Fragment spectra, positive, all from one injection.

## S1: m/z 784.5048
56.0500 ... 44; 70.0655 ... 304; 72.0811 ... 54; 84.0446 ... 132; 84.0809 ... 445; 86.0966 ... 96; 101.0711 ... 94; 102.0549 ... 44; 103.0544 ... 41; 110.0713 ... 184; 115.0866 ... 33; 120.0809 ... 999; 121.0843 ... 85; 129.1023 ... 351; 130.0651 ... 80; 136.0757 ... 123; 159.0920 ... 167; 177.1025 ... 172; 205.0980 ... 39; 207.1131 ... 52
Low-mass fragments fit 159.0920 C10H11N2+, 136.0757 C8H10NO+, 130.0651 C9H8N+, 129.1023 C6H13N2O+, 120.0809 C8H10N+, 110.0713 C5H8N3+, 101.0711 C4H9N2O+, 86.0966 C5H12N+, 84.0809 C5H10N+, 84.0446 C4H6NO+, 72.0811 C4H10N+, 70.0655 C4H8N+. Possible markers: 159.0920 (tryptophan immonium), 120.0809 (phenylalanine immonium), 110.0713 (histidine immonium). Eluted at 3.9 min.

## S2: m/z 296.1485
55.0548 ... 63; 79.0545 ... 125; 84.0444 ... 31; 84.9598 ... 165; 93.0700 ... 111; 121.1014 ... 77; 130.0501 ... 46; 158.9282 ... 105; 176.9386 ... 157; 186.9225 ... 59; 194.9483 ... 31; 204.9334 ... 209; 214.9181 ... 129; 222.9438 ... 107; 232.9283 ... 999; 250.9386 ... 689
Losses from the precursor: C8H13NO5 to 93.0700. Low-mass fragments fit 121.1014 C9H13+, 93.0700 C7H9+, 79.0545 C6H7+, 55.0548 C4H7+. Eluted at 4.1 min.

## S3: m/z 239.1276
59.9974 ... 54; 73.0287 ... 67 <C3H5O2+>; 84.9597 ... 68; 89.0596 ... 974 <C4H9O2+>; 95.0854 ... 118 <C7H11+>; 105.0335 ... 999 <C7H5O+>; 121.0649 ... 543 <C8H9O+>; 121.1012 ... 73 <C9H13+>; 123.0807 ... 164 <C8H11O+>; 133.0858 ... 469 <C6H13O3+>; 163.0755 ... 862 <C10H11O2+ (loss of C3H8O2)>; 179.1069 ... 683 <C11H15O2+ (loss of C2H4O2)>; 181.0861 ... 112 <C10H13O3+ (loss of C3H6O)>; 190.7720 ... 70; 203.1077 ... 68; 208.0315 ... 61; 222.1164 ... 68; 234.9602 ... 92
Best ion formula, uncertain: C13H19O4+. Confidence 0.83. Eluted at 4.2 min.

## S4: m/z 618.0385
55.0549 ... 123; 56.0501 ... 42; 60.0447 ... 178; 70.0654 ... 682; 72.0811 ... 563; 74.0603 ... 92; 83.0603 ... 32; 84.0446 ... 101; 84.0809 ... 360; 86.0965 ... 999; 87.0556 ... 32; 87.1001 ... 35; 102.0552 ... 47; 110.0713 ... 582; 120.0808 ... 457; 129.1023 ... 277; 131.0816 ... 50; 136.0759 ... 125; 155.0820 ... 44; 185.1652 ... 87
Low-mass fragments fit 136.0759 C8H10NO+, 131.0816 C5H11N2O2+, 129.1023 C6H13N2O+, 120.0808 C8H10N+, 110.0713 C5H8N3+, 86.0965 C5H12N+, 84.0809 C5H10N+, 84.0446 C4H6NO+, 74.0603 C3H8NO+, 72.0811 C4H10N+, 70.0654 C4H8N+, 60.0447 C2H6NO+, 55.0549 C4H7+. Possible markers: 120.0808 (phenylalanine immonium), 110.0713 (histidine immonium), 86.0965 (leucine or isoleucine immonium). Eluted at 4.4 min.

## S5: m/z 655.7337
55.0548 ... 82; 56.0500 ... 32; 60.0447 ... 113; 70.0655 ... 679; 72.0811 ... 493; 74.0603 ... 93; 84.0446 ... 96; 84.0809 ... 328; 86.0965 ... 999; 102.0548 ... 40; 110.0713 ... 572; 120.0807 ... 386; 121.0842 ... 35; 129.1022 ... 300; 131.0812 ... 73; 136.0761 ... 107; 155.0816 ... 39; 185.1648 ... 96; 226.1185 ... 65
Low-mass fragments fit 136.0761 C8H10NO+, 131.0812 C5H11N2O2+, 129.1022 C6H13N2O+, 120.0807 C8H10N+, 110.0713 C5H8N3+, 86.0965 C5H12N+, 84.0809 C5H10N+, 84.0446 C4H6NO+, 74.0603 C3H8NO+, 72.0811 C4H10N+, 70.0655 C4H8N+, 60.0447 C2H6NO+, 55.0548 C4H7+. Possible markers: 120.0807 (phenylalanine immonium), 110.0713 (histidine immonium), 86.0965 (leucine or isoleucine immonium). Eluted at 4.4 min.

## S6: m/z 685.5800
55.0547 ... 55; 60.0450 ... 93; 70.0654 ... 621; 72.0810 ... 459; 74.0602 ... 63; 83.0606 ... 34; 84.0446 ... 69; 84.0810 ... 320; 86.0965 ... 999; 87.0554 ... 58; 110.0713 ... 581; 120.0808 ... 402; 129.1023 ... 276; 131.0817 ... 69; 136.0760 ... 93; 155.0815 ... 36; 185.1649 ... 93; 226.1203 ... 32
Low-mass fragments fit 136.0760 C8H10NO+, 131.0817 C5H11N2O2+, 129.1023 C6H13N2O+, 120.0808 C8H10N+, 110.0713 C5H8N3+, 87.0554 C3H7N2O+, 86.0965 C5H12N+, 84.0810 C5H10N+, 84.0446 C4H6NO+, 74.0602 C3H8NO+, 72.0810 C4H10N+, 70.0654 C4H8N+, 60.0450 C2H6NO+, 55.0547 C4H7+. Possible markers: 120.0808 (phenylalanine immonium), 110.0713 (histidine immonium), 86.0965 (leucine or isoleucine immonium). Eluted at 4.4 min.

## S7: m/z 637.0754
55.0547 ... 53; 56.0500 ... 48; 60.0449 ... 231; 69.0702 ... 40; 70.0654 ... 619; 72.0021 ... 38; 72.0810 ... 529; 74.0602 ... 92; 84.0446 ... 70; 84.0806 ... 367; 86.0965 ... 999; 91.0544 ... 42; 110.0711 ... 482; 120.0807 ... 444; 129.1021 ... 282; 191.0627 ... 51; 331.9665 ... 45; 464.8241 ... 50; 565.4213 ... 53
Low-mass fragments fit 129.1021 C6H13N2O+, 120.0807 C8H10N+, 110.0711 C5H8N3+, 86.0965 C5H12N+, 84.0806 C5H10N+, 84.0446 C4H6NO+, 74.0602 C3H8NO+, 72.0810 C4H10N+, 70.0654 C4H8N+, 60.0449 C2H6NO+, 55.0547 C4H7+. Possible markers: 120.0807 (phenylalanine immonium), 110.0711 (histidine immonium), 86.0965 (leucine or isoleucine immonium). Eluted at 4.5 min.

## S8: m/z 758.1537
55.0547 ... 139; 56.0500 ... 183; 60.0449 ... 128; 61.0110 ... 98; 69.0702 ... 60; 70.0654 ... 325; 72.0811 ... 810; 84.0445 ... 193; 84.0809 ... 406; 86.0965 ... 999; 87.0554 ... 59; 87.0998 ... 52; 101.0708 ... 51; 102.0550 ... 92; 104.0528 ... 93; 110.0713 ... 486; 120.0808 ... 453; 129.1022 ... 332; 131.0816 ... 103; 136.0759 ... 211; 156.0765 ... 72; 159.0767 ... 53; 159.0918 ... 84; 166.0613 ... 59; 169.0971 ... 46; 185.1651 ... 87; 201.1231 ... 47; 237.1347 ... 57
Low-mass fragments fit 159.0918 C10H11N2+, 159.0767 C6H11N2O3+, 156.0765 C6H10N3O2+, 136.0759 C8H10NO+, 131.0816 C5H11N2O2+, 129.1022 C6H13N2O+, 120.0808 C8H10N+, 110.0713 C5H8N3+, 102.0550 C4H8NO2+, 101.0708 C4H9N2O+, 87.0554 C3H7N2O+, 86.0965 C5H12N+, 84.0809 C5H10N+, 84.0445 C4H6NO+, 72.0811 C4H10N+, 70.0654 C4H8N+, 69.0702 C5H9+, 60.0449 C2H6NO+, 56.0500 C3H6N+, 55.0547 C4H7+. Possible markers: 136.0759 (tyrosine immonium), 120.0808 (phenylalanine immonium), 110.0713 (histidine immonium). Eluted at 4.6 min.
